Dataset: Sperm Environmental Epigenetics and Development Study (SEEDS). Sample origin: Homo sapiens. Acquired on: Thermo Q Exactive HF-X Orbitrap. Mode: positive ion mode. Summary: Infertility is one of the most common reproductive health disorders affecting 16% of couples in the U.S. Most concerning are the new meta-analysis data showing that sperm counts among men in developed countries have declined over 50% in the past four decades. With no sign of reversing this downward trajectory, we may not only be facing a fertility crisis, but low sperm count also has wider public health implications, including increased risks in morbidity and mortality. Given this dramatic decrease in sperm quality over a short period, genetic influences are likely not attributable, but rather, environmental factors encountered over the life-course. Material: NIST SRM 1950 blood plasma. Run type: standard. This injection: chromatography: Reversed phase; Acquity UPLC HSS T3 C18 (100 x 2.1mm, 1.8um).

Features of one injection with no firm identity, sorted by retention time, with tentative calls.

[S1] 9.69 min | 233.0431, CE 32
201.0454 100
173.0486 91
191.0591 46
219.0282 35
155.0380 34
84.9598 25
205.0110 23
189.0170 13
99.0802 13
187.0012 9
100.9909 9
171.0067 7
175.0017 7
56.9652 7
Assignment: No confident formula. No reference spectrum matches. The spectrum may be mixed.

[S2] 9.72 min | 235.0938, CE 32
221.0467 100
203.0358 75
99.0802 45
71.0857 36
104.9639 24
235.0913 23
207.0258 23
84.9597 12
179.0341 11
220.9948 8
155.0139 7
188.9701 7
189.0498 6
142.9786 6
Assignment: By mass alone: 99.0802 C6H11O+, 71.0857 C5H11+. No confident formula. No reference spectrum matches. The spectrum may be mixed.

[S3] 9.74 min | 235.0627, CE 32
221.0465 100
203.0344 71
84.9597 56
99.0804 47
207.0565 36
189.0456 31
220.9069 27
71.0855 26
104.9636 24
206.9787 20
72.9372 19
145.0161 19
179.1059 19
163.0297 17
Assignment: By mass alone: 99.0804 C6H11O+, 71.0855 C5H11+. No confident formula. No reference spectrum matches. The spectrum may be mixed.

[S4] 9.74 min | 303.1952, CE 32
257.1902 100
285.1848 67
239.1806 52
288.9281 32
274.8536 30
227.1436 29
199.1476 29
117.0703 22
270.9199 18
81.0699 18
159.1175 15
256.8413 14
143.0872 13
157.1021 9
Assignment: Precursor loses H2O to 285.1848, CH2O2 to 257.1902. By mass alone: 117.0703 C9H9+, 81.0699 C6H9+. No confident formula. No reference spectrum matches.

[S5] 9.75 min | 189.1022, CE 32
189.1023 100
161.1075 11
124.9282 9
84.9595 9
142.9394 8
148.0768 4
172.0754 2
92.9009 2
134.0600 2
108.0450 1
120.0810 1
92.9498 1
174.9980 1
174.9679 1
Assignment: Best ion formula, uncertain: C11H13N2O+. The spectrum may be mixed.

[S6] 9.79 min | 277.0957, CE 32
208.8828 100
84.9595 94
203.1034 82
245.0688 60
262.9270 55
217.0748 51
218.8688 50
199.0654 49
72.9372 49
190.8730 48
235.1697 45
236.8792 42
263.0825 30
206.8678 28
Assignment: Precursor loses CH4O to 245.0688, C2H4O2 to 217.0748. No confident formula. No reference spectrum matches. The spectrum may be mixed.

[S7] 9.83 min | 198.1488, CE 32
198.1504 100 precursor
152.9697 61
135.1170 59 C10H15+ (loss of CH5NO2)
106.9640 54
152.1435 51 C10H18N+ (loss of CH2O2)
153.1275 33 C10H17O+ (loss of CH3NO)
104.9480 31
69.0702 30 C5H9+ (loss of C6H11NO2)
134.9592 23
170.1537 21 C10H20NO+ (loss of CO)
107.0852 20 C8H11+ (loss of C3H9NO2)
151.9651 16
184.9690 15
93.0699 14 C7H9+ (loss of C4H11NO2)
Assignment: The ion is C11H20NO2+. This ion alone may not settle the call.

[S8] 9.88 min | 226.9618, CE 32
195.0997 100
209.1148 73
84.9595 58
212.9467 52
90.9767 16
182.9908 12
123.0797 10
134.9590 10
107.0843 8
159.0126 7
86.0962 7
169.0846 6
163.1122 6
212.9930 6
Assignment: No confident formula. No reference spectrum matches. The spectrum may be mixed.

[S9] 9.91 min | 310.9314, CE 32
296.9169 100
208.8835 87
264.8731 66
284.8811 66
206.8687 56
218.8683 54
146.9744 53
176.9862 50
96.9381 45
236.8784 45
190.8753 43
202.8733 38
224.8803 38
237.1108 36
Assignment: Likely inorganic or metal-containing ion. The spectrum may be mixed.

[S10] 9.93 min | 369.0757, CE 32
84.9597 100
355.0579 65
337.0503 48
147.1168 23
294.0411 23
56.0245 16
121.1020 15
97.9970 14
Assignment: Precursor loses CH4O to 337.0503. By mass alone: 147.1168 C11H15+. No confident formula. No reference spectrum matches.

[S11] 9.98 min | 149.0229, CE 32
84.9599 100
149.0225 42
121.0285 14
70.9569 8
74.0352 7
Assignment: The ion is C8H5O3+. May be an in-source fragment. Much of the strong signal is not assigned to this ion. The spectrum may be mixed.

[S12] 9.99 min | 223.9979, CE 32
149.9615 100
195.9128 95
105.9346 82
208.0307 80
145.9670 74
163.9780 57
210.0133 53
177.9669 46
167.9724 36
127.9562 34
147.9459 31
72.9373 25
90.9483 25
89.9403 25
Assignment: Likely inorganic or metal-containing ion. The spectrum may be mixed.

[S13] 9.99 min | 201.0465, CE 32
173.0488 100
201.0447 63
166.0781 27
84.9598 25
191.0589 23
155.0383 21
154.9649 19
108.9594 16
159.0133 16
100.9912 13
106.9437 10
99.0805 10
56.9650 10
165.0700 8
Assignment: No confident formula. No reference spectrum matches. The spectrum may be mixed.

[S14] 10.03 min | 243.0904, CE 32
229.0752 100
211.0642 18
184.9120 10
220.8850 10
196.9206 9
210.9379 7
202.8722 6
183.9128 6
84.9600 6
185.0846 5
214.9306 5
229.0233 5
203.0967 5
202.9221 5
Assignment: Likely metal adduct ion.

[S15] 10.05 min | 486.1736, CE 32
310.1414 100 C17H21NNaO3+ (loss of C6H8O6)
486.1768 5 precursor
65.6594 4
59.3755 3
Assignment: Ion C23H29NNaO9+, likely [M+Na]+ of C23H29NO9; structure open. Class: Organooxygen compounds. This ion alone may not settle the call.

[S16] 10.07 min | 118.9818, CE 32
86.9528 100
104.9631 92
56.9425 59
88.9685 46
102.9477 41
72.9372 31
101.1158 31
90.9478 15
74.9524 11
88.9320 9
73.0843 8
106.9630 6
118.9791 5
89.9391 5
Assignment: Likely inorganic or metal-containing ion.

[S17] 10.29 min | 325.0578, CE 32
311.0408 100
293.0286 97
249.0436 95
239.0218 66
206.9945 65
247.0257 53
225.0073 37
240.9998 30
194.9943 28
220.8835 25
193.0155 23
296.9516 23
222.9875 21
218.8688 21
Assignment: Precursor loses C5H8O4 to 193.0155. No confident formula. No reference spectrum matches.

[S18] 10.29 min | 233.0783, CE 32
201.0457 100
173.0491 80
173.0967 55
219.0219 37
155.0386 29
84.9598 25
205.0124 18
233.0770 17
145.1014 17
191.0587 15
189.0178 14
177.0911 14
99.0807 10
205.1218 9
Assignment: Best ion formula, uncertain: C11H14NaO4+. The call may need more than this one scan. Much of the strong signal is not assigned to this ion. The spectrum may be mixed.

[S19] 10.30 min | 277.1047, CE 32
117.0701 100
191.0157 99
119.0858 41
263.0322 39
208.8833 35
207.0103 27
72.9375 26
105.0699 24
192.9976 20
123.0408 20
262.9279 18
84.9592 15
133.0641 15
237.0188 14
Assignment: Best ion formula, uncertain: C13H18NaO5+. The spectrum may be mixed.

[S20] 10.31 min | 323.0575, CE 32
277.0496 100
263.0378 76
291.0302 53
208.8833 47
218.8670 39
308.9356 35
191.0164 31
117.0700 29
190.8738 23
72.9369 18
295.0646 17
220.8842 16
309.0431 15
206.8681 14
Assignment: Precursor loses C5H8O4 to 191.0164. By mass alone: 117.0700 C9H9+. No confident formula. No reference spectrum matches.

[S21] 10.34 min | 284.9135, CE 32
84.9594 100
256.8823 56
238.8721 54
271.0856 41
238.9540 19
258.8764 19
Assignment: Likely inorganic or metal-containing ion. The spectrum may be mixed.

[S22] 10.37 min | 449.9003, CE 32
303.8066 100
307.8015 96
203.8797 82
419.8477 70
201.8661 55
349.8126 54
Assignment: Likely inorganic or metal-containing ion.

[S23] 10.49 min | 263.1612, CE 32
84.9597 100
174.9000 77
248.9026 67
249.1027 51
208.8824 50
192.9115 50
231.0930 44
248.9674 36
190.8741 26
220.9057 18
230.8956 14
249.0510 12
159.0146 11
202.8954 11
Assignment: Likely inorganic or metal-containing ion. The spectrum may be mixed.

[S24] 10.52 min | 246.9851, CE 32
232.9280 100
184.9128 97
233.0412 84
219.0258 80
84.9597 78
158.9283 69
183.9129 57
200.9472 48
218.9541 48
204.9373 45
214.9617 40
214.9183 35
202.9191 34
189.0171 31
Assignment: Likely inorganic or metal-containing ion. The spectrum may be mixed.

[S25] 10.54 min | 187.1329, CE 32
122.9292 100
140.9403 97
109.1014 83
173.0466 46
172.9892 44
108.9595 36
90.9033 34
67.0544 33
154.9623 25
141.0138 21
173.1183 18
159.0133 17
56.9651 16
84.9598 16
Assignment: Best ion formula, uncertain: C10H19O3+. This ion alone may not settle the call. Much of the strong signal is not assigned to this ion. The spectrum may be mixed.

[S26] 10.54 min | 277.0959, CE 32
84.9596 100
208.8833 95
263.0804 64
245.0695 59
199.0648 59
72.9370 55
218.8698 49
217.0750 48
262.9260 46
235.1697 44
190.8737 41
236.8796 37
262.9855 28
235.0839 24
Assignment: Precursor loses CH4O to 245.0695, C2H4O2 to 217.0750. No confident formula. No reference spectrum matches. The spectrum may be mixed.

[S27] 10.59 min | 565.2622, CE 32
389.2288 100 C21H34NaO5+ (loss of C6H8O6)
565.2703 28
89.5267 5
Assignment: Best ion formula, uncertain: C27H42NaO11+. A better scan would help confirm this.
Ranked candidates for C27H42O11 [M+Na]+: CC12CCC(O)CC1CCC1C2C(O)CC2(C)C1CCC2(O)C(=O)COC1OC(C(=O)O)C(O)C(O)C1O 29% | something else 71%

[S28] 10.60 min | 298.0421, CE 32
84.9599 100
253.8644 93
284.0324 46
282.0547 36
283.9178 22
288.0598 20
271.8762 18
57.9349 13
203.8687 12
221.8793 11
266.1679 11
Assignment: Likely inorganic or metal-containing ion. The spectrum may be mixed.

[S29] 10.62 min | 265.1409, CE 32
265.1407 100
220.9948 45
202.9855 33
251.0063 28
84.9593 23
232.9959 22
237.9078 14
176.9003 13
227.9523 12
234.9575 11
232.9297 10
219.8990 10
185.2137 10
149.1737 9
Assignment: Best ion formula, uncertain: C13H22NaO4+. This ion alone may not settle the call. Much of the strong signal is not assigned to this ion. The spectrum may be mixed.
